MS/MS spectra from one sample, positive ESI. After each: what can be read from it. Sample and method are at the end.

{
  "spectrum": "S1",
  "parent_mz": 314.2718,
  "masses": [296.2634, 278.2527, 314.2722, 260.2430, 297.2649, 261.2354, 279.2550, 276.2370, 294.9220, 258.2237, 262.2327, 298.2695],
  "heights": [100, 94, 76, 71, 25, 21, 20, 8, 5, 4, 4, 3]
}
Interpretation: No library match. No formula scored well. Losses from the precursor: H2O to 296.2634, 2 H2O to 278.2527. RT 2.4 min.

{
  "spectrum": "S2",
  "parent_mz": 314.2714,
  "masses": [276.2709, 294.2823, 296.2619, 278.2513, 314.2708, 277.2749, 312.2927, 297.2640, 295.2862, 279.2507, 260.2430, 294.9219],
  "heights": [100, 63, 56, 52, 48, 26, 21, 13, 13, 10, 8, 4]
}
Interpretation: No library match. No formula scored well. Losses from the precursor: H2O to 296.2619, 2 H2O to 278.2513. RT 2.6 min.

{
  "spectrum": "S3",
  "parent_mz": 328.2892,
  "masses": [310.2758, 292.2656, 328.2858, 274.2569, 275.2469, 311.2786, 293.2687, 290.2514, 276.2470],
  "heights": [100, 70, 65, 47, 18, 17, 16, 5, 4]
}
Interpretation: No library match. No formula scored well. Losses from the precursor: 2 H2O to 292.2656, 3 H2O to 274.2569. RT 2.7 min.

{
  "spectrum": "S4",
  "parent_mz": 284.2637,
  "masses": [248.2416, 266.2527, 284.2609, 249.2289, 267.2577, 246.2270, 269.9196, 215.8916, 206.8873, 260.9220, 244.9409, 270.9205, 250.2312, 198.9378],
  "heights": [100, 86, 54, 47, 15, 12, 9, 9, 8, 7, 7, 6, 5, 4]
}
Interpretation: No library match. No formula scored well. Losses from the precursor: H2O to 266.2527, 2 H2O to 248.2416. RT 3.6 min.

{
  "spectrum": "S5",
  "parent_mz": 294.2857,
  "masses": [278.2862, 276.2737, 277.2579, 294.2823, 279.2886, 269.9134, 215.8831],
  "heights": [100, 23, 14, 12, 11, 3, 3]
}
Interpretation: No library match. No formula scored well. Losses from the precursor: NH3 to 277.2579, H2O to 276.2737. RT 4.3 min.

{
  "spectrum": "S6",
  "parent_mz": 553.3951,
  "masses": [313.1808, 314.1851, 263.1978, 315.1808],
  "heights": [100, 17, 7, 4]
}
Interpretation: C30H58NaO5S+; most likely C30H58O5S as [M+Na]+. No structure assigned. (p = 0.71). RT 8.8 min.
Structure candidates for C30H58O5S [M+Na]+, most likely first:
  Didodecyl 3,3'-sulphinylbispropionate, CCCCCCCCCCCCOC(=O)CC[S+]([O-])CCC(=O)OCCCCCCCCCCCC 37%
  something else 63%

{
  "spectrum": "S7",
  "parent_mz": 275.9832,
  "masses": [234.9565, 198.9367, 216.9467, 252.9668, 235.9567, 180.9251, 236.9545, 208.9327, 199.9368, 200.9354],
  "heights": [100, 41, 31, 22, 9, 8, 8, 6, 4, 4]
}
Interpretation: Reads as inorganic or metal-containing ion. (p = 0.80). RT 11.6 min.

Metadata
The study covers: Streptomyces cattleya RLe1, Streptomyces mobaraensis RLe3, Streptomyces albospinus RLe7, Streptomyces lividans RLe9
Instrument: micrOTOF-Q II
Time: 96 hours
Medium: solid medium
Dataset: Lychnophora ericoides Endophytes Coculture 02
Keywords: Lychnophora ericoides, Actinobacteria, Endophytes, Fungi, Streptomyces, Kitasatospora
